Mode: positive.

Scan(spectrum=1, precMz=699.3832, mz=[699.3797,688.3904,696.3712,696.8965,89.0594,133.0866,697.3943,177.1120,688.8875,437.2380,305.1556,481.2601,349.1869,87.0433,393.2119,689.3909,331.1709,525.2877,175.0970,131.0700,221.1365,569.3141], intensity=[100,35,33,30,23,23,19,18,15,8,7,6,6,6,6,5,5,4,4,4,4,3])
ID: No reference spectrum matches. No formula scored well. Low-mass fragments fit 133.0866 C6H13O3+, 89.0594 C4H9O2+, 87.0433 C4H7O2+. RT 3.5 min.

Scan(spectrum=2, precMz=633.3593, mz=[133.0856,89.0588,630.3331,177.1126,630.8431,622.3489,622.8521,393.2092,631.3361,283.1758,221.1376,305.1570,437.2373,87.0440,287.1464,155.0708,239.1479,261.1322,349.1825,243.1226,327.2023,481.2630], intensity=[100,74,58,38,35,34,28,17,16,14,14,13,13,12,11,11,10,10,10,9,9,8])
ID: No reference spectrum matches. No formula scored well. Low-mass fragments fit 155.0708 C8H11O3+, 89.0588 C4H9O2+, 87.0440 C4H7O2+. RT 3.4 min.

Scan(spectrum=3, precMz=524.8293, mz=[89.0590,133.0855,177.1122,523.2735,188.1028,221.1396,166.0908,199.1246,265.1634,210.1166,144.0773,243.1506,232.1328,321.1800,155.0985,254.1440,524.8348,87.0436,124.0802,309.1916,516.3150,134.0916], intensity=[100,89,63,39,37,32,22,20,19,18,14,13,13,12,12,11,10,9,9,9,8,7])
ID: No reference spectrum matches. No formula scored well. Low-mass fragments fit 89.0590 C4H9O2+, 87.0436 C4H7O2+. RT 3.5 min.

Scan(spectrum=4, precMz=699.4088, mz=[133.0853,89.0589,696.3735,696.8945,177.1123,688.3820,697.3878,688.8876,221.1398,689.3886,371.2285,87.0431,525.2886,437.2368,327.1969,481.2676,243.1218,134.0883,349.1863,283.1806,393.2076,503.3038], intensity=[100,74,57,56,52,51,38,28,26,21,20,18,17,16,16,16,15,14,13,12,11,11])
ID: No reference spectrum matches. No formula scored well. Low-mass fragments fit 89.0589 C4H9O2+, 87.0431 C4H7O2+. RT 3.5 min.

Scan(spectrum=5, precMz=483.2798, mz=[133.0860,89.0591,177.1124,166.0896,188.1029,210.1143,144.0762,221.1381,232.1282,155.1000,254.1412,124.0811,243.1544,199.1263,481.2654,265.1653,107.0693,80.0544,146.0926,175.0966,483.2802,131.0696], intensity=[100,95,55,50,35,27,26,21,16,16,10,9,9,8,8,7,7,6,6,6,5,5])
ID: Ion formula probably C22H43O11+. Another ion of the same compound would help confirm this. RT 3.4 min.
Assigned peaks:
89.0591 = C4H9O2+
107.0693 = C4H11O3+
131.0696 = C6H11O3+
133.0860 = C6H13O3+
175.0966 = C8H15O4+
177.1124 = C8H17O4+
221.1381 = C10H21O5+
265.1653 = C12H25O6+
483.2802 = C22H43O11+ precursor

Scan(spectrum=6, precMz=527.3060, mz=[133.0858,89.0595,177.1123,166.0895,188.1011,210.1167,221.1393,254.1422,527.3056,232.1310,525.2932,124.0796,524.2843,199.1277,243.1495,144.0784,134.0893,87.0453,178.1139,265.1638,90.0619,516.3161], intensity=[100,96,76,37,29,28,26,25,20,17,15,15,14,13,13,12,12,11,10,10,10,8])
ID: Ion formula probably C24H47O12+. A better scan would help confirm this. RT 3.5 min.
Candidates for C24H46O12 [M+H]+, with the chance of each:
C#COCCOCCOCCOCCOCCOCCOCCOCCOCCOCCOCCO, p=0.11
C=C(C)C(=O)OCCOCCOCCOCCOCCOCCOCCOCCOCCOCCO, p=0.05
other, p=0.84
Assigned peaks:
89.0595 = C4H9O2+
133.0858 = C6H13O3+
177.1123 = C8H17O4+
221.1393 = C10H21O5+
265.1638 = C12H25O6+
527.3056 = C24H47O12+ precursor

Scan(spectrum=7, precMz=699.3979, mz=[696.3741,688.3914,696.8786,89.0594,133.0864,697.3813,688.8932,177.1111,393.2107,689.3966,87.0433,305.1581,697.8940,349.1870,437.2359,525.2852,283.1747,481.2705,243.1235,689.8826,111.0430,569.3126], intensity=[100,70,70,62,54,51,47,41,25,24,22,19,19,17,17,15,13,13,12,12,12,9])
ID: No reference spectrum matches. No formula scored well. Low-mass fragments fit 133.0864 C6H13O3+, 89.0594 C4H9O2+, 87.0433 C4H7O2+. RT 3.5 min.

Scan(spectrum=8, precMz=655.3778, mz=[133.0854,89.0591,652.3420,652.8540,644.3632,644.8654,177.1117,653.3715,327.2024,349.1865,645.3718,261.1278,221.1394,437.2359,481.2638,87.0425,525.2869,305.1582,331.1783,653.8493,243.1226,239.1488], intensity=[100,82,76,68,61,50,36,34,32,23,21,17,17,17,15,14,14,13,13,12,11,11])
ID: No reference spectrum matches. No formula scored well. Low-mass fragments fit 89.0591 C4H9O2+. RT 3.4 min.

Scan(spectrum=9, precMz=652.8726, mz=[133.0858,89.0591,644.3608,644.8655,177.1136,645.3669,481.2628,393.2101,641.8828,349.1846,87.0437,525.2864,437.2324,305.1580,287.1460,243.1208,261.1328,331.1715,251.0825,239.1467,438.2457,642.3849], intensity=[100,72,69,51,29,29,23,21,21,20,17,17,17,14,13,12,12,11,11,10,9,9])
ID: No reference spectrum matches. No formula scored well. Low-mass fragments fit 89.0591 C4H9O2+, 87.0437 C4H7O2+. RT 3.4 min.

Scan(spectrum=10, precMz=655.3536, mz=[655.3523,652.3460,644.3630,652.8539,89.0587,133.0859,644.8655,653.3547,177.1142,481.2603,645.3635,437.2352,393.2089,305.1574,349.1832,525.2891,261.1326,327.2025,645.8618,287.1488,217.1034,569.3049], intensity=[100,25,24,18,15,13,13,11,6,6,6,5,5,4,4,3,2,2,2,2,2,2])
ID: Ion formula probably C28H56NaO15+. Another ion of the same compound would help confirm this. RT 3.4 min.

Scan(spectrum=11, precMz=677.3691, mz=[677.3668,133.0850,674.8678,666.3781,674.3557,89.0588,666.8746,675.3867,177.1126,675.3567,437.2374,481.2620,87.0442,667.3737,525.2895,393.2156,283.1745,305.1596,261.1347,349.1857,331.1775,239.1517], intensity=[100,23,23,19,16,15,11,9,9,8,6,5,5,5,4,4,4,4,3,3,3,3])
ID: Ion formula probably C31H58NaO14+. Another ion of the same compound would help confirm this. RT 3.5 min.

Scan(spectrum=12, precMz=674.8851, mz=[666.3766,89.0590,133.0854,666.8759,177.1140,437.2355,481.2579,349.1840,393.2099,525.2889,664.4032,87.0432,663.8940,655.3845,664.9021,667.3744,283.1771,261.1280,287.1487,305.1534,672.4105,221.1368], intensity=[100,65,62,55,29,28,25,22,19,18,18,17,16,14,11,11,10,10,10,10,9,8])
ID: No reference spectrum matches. No formula scored well. Low-mass fragments fit 89.0590 C4H9O2+, 87.0432 C4H7O2+. RT 3.5 min.

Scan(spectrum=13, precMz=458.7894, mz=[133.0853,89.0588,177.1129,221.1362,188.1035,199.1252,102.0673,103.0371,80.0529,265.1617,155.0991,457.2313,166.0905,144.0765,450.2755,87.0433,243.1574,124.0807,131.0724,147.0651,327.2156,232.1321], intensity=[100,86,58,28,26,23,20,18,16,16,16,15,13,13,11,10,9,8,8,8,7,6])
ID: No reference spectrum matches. No formula scored well. Low-mass fragments fit 89.0588 C4H9O2+, 87.0433 C4H7O2+. RT 3.4 min.

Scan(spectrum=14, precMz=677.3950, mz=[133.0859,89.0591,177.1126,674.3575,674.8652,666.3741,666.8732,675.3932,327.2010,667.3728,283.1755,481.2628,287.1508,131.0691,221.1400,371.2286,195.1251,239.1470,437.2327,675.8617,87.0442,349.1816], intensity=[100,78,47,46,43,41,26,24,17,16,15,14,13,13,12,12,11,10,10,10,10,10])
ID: Ion formula probably C30H61O16+. A better scan would help confirm this. RT 3.5 min.
Assigned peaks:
87.0442 = C4H7O2+
89.0591 = C4H9O2+
131.0691 = C6H11O3+
133.0859 = C6H13O3+
177.1126 = C8H17O4+
239.1470 = C10H23O6+
283.1755 = C12H27O7+
327.2010 = C14H31O8+
371.2286 = C16H35O9+

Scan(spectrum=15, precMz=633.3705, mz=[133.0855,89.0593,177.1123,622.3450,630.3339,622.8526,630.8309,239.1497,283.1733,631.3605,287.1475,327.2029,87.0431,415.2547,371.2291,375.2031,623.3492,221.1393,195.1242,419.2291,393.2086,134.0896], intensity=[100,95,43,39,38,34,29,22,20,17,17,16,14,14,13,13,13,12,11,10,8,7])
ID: Ion formula probably C28H57O15+. A better scan would help confirm this. RT 3.4 min.
Candidates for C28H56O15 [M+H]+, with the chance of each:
COC(=O)CCOCCOCCOCCOCCOCCOCCOCCOCCOCCOCCOCCOCCO, p=0.27
CC(=O)OCCOCCOCCOCCOCCOCCOCCOCCOCCOCCOCCOCCOCCO, p=0.12
other, p=0.61
Assigned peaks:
87.0431 = C4H7O2+
89.0593 = C4H9O2+
133.0855 = C6H13O3+
177.1123 = C8H17O4+
221.1393 = C10H21O5+
239.1497 = C10H23O6+
283.1733 = C12H27O7+
287.1475 = C14H23O6+
327.2029 = C14H31O8+
371.2291 = C16H35O9+
415.2547 = C18H39O10+

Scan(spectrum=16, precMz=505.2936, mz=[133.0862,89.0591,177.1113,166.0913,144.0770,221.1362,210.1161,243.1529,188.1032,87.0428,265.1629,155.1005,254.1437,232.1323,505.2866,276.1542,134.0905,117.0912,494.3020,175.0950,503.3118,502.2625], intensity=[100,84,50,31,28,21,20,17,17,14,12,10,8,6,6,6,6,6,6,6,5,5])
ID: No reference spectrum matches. No formula scored well. Low-mass fragments fit 133.0862 C6H13O3+, 117.0912 C6H13O2+, 89.0591 C4H9O2+. RT 3.5 min.

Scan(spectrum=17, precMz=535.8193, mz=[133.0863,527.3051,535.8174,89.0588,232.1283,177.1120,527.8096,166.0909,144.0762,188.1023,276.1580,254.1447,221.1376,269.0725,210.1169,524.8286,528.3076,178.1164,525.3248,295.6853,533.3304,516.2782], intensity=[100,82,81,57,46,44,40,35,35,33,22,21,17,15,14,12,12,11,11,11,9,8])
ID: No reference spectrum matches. No formula scored well. Low-mass fragments fit 144.0762 C5H10N3O2+, 133.0863 C6H13O3+, 89.0588 C4H9O2+. RT 3.5 min.

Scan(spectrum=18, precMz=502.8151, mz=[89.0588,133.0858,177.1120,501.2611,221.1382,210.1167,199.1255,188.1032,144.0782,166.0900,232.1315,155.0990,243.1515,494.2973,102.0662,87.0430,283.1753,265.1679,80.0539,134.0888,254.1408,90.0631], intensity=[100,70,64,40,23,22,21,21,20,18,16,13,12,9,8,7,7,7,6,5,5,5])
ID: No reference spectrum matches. No formula scored well. Low-mass fragments fit 89.0588 C4H9O2+, 87.0430 C4H7O2+. RT 3.4 min.

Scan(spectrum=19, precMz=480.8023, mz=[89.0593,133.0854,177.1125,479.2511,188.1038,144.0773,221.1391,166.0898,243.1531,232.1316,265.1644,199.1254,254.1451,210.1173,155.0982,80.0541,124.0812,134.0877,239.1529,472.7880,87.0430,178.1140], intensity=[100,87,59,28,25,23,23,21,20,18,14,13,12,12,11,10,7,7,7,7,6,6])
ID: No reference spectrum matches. No formula scored well. Low-mass fragments fit 89.0593 C4H9O2+, 87.0430 C4H7O2+. RT 3.4 min.

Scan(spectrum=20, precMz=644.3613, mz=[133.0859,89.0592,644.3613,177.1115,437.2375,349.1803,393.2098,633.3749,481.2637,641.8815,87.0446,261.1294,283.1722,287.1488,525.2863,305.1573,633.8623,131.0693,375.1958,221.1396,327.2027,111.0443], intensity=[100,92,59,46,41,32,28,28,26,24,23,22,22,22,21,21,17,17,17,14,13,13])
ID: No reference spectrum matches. No formula scored well. Low-mass fragments fit 111.0443 C6H7O2+, 89.0592 C4H9O2+, 87.0446 C4H7O2+. RT 3.5 min.

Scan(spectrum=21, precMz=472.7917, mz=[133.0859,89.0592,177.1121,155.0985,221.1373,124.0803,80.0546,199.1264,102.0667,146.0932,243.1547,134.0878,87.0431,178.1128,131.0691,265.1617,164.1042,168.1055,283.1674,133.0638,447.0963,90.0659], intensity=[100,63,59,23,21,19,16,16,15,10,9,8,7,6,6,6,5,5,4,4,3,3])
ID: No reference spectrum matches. No formula scored well. Low-mass fragments fit 89.0592 C4H9O2+, 87.0431 C4H7O2+. RT 3.4 min.

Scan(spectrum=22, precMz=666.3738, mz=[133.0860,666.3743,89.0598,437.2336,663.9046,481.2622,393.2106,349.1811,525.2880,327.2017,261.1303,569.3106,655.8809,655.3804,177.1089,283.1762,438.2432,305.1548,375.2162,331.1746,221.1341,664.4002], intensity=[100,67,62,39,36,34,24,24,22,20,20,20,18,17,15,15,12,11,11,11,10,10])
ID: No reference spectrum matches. No formula scored well. Low-mass fragments fit 133.0860 C6H13O3+, 89.0598 C4H9O2+. RT 3.5 min.

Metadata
Organism: Homo sapiens
Instrument: maXis
Study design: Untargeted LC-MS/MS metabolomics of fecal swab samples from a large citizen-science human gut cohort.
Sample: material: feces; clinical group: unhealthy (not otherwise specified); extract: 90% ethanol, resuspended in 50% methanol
Dataset: AmericanGut3K dataset
Accession: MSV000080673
